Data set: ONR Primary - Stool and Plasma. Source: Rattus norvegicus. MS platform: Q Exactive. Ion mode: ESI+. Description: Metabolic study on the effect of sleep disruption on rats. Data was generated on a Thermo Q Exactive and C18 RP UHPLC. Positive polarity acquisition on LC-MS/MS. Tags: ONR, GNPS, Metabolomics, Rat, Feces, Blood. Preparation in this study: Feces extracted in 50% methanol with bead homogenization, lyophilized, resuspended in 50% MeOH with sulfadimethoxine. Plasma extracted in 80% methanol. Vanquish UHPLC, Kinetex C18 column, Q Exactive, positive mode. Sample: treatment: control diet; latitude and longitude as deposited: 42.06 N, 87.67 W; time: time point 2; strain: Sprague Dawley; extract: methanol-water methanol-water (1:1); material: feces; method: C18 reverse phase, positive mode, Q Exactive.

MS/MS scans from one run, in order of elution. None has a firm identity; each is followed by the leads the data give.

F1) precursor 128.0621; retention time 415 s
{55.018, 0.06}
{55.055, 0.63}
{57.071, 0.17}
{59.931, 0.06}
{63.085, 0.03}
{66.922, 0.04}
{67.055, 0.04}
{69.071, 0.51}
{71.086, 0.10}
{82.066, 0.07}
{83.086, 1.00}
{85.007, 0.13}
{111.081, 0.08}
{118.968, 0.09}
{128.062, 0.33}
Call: No confident match or formula.

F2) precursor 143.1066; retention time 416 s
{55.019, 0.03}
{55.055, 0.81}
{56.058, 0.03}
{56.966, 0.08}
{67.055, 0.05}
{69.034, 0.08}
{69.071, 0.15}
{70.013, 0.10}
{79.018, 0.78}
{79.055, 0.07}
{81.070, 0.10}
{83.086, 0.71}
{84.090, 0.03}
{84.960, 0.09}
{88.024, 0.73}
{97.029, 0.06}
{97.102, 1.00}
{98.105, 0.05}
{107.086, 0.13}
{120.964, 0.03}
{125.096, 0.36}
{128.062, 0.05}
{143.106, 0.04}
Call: Assigned ions: 97.102 C7H13+, 83.086 C6H11+, 55.055 C4H7+. Likely formula C8H14O2 ([M+H]+, ion C8H15O2+).

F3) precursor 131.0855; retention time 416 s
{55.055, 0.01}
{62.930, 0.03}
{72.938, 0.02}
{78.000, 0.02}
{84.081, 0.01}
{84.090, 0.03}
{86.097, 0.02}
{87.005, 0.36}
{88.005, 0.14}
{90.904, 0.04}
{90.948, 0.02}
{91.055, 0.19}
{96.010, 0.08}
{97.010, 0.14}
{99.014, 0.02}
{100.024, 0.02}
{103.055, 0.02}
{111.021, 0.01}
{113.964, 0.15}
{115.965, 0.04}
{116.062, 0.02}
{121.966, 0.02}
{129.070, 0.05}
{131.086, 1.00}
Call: Fragments: 103.055 C8H7+, 91.055 C7H7+. Ion formula probably C10H11+.

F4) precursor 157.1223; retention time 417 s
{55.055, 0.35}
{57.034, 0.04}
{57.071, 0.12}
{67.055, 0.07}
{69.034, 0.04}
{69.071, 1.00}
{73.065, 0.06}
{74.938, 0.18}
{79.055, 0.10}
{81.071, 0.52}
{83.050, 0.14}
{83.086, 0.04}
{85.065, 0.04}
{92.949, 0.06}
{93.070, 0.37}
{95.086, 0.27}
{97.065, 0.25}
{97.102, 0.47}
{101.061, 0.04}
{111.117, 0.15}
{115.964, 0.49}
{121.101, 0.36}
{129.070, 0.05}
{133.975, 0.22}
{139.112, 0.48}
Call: Fragment formulas: 139.112 C9H15O+, 97.102 C7H13+, 81.071 C6H9+, 69.071 C5H9+. Likely formula C9H16O2 ([M+H]+, ion C9H17O2+).

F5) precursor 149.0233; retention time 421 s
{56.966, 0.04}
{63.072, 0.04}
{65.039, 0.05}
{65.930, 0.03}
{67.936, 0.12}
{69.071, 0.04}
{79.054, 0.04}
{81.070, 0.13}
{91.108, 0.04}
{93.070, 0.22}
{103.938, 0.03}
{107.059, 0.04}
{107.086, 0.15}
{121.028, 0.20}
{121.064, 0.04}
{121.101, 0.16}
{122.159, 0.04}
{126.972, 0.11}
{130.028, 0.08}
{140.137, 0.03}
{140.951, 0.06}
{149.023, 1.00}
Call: Fragment formulas: 121.028 C7H5O2+, 65.039 C5H5+. Ion formula probably C8H5O3+.

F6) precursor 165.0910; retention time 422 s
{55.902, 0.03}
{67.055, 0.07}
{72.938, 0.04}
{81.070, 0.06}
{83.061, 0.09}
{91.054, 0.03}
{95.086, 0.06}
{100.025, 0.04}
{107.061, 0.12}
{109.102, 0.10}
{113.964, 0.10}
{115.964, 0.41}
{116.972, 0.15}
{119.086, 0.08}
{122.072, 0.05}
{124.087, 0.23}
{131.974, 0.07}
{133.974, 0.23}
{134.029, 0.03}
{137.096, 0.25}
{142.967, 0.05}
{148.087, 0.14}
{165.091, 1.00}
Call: Ion formula probably C10H13O2+.

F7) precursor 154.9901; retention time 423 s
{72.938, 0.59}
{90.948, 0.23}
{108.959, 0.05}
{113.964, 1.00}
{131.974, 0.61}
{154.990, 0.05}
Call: Likely inorganic or metal-containing ion.

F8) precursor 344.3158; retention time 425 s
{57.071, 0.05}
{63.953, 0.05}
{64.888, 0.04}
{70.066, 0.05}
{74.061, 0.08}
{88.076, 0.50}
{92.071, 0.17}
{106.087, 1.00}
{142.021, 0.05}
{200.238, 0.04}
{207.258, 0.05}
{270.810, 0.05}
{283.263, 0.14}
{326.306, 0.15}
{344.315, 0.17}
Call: Likely N,N-bis(2-hydroxyethyl)hexadecanamide, CCCCCCCCCCCCCCCC(=O)N(CCO)CCO or a close isomer (C20H41NO3, [M+H]+). Likely class: Fatty Acyls.
Possible structures for C20H41NO3 [M+H]+ (probability): N,N-bis(2-hydroxyethyl)hexadecanamide, CCCCCCCCCCCCCCCC(=O)N(CCO)CCO, p=0.74 | something else, p=0.26

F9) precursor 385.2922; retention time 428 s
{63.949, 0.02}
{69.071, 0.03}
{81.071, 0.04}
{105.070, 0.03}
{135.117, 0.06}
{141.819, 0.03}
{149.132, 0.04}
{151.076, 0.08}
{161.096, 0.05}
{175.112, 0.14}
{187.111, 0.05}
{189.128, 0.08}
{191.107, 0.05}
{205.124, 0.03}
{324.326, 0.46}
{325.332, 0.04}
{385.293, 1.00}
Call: The ion is C20H42NaO5+. This ion alone may not settle the call.

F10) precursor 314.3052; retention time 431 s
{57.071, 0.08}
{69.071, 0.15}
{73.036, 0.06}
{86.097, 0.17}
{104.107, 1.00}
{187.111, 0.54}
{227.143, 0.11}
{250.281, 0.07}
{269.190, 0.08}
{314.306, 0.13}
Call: Likely formula C19H39NO2 ([M+H]+, ion C19H40NO2+). A better scan would help confirm this.
Possible structures for C19H39NO2 [M+H]+ (probability): N-[(2R)-1-hydroxy-3-methylbutan-2-yl]tetradecanamide, CCCCCCCCCCCCCC(=O)NC(CO)C(C)C, p=0.14 | something else, p=0.86

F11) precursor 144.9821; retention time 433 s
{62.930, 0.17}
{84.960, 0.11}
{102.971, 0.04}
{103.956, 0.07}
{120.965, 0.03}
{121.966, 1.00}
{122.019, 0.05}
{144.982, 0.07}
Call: Likely inorganic or metal-containing ion.

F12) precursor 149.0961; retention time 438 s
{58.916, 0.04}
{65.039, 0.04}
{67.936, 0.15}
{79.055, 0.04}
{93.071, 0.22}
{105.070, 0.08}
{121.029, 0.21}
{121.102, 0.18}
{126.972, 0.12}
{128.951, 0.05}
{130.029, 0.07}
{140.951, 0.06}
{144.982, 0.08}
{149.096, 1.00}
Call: Main product ions: 121.102 C9H13+, 93.071 C7H9+. The ion is C10H13O+.

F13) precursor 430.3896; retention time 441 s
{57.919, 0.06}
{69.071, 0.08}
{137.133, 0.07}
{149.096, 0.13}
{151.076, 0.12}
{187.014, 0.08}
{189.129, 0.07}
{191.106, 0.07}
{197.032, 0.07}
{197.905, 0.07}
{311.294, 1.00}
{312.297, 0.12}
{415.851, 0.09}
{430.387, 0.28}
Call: Ion formula probably C25H52NO4+. A better scan would help confirm this.

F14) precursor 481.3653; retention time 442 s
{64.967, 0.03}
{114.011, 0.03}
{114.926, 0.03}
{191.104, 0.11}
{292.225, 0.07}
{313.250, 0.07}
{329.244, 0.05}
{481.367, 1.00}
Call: Ion formula probably C30H50NaO3+. A better scan would help confirm this.

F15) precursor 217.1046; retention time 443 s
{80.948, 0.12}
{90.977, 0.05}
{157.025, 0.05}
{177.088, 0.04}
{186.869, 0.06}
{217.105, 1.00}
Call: Likely inorganic or metal-containing ion. A better scan would help confirm this.

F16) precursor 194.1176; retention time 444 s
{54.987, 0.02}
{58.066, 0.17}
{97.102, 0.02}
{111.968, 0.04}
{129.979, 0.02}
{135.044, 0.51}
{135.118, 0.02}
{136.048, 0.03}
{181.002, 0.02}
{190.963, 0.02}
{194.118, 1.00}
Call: [M]+ of C11H16NO2; best candidate, uncertain: (4-carboxyphenyl)methyl-trimethylazanium, C[N+](C)(C)Cc1ccc(C(=O)O)cc1.
Possible structures for C11H16NO2 [M]+ (probability): (4-carboxyphenyl)methyl-trimethylazanium, C[N+](C)(C)Cc1ccc(C(=O)O)cc1, p=0.57 | (3-carboxyphenyl)methyl-trimethylazanium, C[N+](C)(C)Cc1cccc(C(=O)O)c1, p=0.06 | something else, p=0.37

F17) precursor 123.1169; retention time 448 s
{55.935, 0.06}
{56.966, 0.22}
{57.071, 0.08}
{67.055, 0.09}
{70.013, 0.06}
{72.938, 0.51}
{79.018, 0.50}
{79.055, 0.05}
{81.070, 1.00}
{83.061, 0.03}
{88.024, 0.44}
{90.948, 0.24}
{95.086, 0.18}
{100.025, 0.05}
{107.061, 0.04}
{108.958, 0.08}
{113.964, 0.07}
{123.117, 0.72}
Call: The ion is C9H15+.

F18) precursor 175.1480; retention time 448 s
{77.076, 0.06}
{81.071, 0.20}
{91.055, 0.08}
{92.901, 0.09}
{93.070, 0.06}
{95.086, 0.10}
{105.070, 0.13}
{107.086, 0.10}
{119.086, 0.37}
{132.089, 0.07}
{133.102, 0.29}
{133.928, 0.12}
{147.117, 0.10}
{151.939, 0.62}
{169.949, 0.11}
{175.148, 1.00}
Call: The ion is C13H19+.

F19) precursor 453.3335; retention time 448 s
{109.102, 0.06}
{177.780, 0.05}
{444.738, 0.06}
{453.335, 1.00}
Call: The ion is C28H46NaO3+. This ion alone may not settle the call.
